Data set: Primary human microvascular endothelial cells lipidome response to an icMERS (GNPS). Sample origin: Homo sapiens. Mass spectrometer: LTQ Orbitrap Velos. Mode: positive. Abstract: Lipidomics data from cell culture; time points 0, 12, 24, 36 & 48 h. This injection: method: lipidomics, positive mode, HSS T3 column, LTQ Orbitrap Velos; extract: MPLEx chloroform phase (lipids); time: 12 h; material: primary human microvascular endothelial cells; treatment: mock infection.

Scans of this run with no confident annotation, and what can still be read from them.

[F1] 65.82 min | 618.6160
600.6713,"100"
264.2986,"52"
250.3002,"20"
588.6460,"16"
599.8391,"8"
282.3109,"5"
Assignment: Composition C41H80NO2+; not identified further. This scan alone may not settle the call. Much of the strong signal is not assigned to this ion.

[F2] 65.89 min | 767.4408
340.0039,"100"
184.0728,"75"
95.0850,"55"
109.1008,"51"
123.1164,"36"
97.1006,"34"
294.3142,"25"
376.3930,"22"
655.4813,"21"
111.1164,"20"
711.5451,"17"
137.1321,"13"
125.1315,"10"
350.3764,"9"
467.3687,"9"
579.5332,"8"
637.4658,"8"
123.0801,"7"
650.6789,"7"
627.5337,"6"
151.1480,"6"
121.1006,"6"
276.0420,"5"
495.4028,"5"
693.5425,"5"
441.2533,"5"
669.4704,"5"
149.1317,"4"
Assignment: By mass alone: 151.1480 C11H19+, 137.1321 C10H17+, 125.1315 C9H17+, 123.1164 C9H15+, 123.0801 C8H11O+, 121.1006 C9H13+, 111.1164 C8H15+, 109.1008 C8H13+, 97.1006 C7H13+, 95.0850 C7H11+. No confident formula. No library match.

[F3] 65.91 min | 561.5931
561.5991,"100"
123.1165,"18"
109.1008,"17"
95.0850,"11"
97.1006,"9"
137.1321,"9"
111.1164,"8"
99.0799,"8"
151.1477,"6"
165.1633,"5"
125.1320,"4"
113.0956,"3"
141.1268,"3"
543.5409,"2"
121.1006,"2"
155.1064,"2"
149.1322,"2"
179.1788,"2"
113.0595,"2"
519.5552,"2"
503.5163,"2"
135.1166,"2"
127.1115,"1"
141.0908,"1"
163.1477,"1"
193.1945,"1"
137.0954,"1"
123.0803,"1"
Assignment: By mass alone: 165.1633 C12H21+, 163.1477 C12H19+, 155.1064 C9H15O2+, 151.1477 C11H19+, 149.1322 C11H17+, 141.1268 C9H17O+, 141.0908 C8H13O2+, 137.1321 C10H17+, 135.1166 C10H15+, 127.1115 C8H15O+, 125.1320 C9H17+, 123.1165 C9H15+, 123.0803 C8H11O+, 121.1006 C9H13+, 113.0595 C6H9O2+, 111.1164 C8H15+, 109.1008 C8H13+, 97.1006 C7H13+, 95.0850 C7H11+. Formula candidates: C39H77O+ (score 0.35, explains 87%). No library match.

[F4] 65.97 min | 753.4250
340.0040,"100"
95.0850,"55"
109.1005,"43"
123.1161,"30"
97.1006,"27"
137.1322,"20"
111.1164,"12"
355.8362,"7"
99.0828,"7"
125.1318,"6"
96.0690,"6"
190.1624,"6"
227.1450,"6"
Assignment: By mass alone: 137.1322 C10H17+, 125.1318 C9H17+, 123.1161 C9H15+, 111.1164 C8H15+, 109.1005 C8H13+, 97.1006 C7H13+, 95.0850 C7H11+. No confident formula. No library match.

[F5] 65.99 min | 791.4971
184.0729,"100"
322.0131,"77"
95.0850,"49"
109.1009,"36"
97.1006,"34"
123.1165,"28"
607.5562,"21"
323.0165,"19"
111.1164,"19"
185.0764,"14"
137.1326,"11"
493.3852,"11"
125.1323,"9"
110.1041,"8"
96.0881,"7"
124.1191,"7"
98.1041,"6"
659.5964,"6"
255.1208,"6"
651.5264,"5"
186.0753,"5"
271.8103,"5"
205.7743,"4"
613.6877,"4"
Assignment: By mass alone: 137.1326 C10H17+, 125.1323 C9H17+, 123.1165 C9H15+, 111.1164 C8H15+, 109.1009 C8H13+, 97.1006 C7H13+, 95.0850 C7H11+. No confident formula. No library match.

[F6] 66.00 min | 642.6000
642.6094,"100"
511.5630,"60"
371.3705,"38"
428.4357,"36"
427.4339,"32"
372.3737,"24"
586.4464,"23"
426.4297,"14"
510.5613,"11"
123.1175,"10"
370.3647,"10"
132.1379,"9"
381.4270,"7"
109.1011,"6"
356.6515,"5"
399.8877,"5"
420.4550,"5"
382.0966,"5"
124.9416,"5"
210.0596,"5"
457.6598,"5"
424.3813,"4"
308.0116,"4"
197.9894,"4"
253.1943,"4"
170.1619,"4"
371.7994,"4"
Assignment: By mass alone: 132.1379 C7H18NO+, 109.1011 C8H13+. No confident formula. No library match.

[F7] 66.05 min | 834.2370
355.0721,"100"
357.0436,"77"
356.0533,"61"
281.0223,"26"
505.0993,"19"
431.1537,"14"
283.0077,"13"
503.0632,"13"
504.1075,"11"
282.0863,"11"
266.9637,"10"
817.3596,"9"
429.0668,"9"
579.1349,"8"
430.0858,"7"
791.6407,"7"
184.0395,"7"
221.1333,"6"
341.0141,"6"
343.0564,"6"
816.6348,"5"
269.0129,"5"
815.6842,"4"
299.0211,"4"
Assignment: Likely siloxane background ion. This scan alone may not settle the call.

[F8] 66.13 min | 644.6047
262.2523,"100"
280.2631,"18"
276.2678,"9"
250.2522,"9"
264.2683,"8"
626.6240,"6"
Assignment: Formula candidates: C41H78N3O2+ (score 0.19, explains 78%). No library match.

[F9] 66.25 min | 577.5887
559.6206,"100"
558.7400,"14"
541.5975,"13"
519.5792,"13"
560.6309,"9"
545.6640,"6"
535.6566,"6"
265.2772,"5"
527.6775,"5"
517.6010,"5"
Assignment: Best ion formula, uncertain: C39H77O2+. This scan alone may not settle the call.

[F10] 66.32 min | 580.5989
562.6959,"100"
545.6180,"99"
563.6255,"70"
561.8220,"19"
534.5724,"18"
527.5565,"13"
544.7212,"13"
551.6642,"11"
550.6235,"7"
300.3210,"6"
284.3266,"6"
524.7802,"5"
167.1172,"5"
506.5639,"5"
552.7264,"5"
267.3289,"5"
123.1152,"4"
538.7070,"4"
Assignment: Likely inorganic or metal-containing ion.

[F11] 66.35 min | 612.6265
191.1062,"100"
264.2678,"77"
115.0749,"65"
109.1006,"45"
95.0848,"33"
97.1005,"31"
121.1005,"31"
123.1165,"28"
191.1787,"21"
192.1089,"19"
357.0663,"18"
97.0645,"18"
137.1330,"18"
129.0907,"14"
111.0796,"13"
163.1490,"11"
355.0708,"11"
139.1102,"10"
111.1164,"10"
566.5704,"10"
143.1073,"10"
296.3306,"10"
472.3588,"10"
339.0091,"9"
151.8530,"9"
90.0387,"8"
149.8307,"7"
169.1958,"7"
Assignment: Formula candidates: C39H82NO3+ (score 0.57, explains 74%). Under C39H82NO3+: assigned ions: 296.3306 C20H42N+, 264.2678 C18H34N+, 191.1787 C14H23+, 137.1330 C10H17+, 129.0907 C7H13O2+, 123.1165 C9H15+, 121.1005 C9H13+, 115.0749 C6H11O2+, 111.1164 C8H15+, 111.0796 C7H11O+, 109.1006 C8H13+, 97.1005 C7H13+, 97.0645 C6H9O+, 95.0848 C7H11+. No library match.

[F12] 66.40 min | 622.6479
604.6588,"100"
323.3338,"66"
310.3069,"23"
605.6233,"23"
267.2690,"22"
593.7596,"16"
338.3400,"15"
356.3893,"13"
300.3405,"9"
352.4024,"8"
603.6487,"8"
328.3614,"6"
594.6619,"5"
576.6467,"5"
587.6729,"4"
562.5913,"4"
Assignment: Best ion formula, uncertain: C41H84NO2+.

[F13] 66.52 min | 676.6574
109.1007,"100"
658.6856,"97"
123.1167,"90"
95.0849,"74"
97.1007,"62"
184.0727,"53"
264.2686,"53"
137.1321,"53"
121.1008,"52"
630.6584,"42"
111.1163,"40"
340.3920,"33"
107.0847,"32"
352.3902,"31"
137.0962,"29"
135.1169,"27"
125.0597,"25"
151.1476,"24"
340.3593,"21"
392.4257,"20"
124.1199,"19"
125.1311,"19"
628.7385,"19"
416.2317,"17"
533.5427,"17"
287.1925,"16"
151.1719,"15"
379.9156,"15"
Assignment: By mass alone: 151.1476 C11H19+, 137.1321 C10H17+, 137.0962 C9H13O+, 135.1169 C10H15+, 125.0597 C7H9O2+, 123.1167 C9H15+, 121.1008 C9H13+, 111.1163 C8H15+, 109.1007 C8H13+, 107.0847 C8H11+, 97.1007 C7H13+, 95.0849 C7H11+. No confident formula. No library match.

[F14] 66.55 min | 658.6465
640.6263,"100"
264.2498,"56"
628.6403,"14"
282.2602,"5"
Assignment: Likely inorganic or metal-containing ion.

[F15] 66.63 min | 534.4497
268.2991,"100" [C18H38N+]
123.1164,"39" [C9H15+]
97.1007,"32" [C7H13+]
137.1321,"26" [C10H17+]
95.0848,"24" [C7H11+]
111.1162,"24" [C8H15+]
109.1011,"23" [C8H13+]
266.2476,"22" [C17H32NO+]
308.3316,"22" [C21H42N+]
516.5605,"17"
324.3605,"15" [C22H46N+]
296.3307,"15" [C20H42N+]
504.5627,"14"
224.2369,"13" [C15H30N+]
170.1532,"13" [C10H20NO+]
151.1471,"12" [C11H19+]
266.2854,"12"
350.3778,"11" [C24H48N+ loss of C9H12O4]
504.4980,"10"
349.3653,"10"
121.1002,"9" [C9H13+]
165.1626,"9" [C12H21+]
210.1830,"8"
91.1205,"8"
452.4414,"8"
180.1814,"8"
224.0103,"8"
282.0988,"7"
Assignment: Best ion formula, uncertain: C33H60NO4+. This scan alone may not settle the call.

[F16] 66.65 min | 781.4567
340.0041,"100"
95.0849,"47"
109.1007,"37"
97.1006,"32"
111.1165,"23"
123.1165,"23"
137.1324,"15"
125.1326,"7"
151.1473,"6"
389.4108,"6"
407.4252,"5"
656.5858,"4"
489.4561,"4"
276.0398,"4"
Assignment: By mass alone: 151.1473 C11H19+, 137.1324 C10H17+, 125.1326 C9H17+, 123.1165 C9H15+, 111.1165 C8H15+, 109.1007 C8H13+, 97.1006 C7H13+, 95.0849 C7H11+. No confident formula. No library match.

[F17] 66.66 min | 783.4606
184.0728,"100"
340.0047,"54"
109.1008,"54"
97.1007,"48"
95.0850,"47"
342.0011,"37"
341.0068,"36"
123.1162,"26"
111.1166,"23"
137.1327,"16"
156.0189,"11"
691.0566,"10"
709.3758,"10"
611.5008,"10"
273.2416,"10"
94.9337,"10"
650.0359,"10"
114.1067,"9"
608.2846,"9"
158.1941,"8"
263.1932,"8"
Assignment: By mass alone: 137.1327 C10H17+, 123.1162 C9H15+, 111.1166 C8H15+, 109.1008 C8H13+, 97.1007 C7H13+, 95.0850 C7H11+. No confident formula. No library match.

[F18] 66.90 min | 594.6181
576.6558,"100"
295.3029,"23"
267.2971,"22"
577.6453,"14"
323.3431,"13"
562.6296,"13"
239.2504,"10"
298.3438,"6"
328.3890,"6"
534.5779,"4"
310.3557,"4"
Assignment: Composition C39H80NO2+; not identified further. This scan alone may not settle the call.

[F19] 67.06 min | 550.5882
550.5893,"100" [C37H76NO+ (precursor)]
284.2943,"37" [C18H38NO+]
300.3255,"2" [C19H42NO+]
Assignment: Best ion formula, uncertain: C37H76NO+. This scan alone may not settle the call.
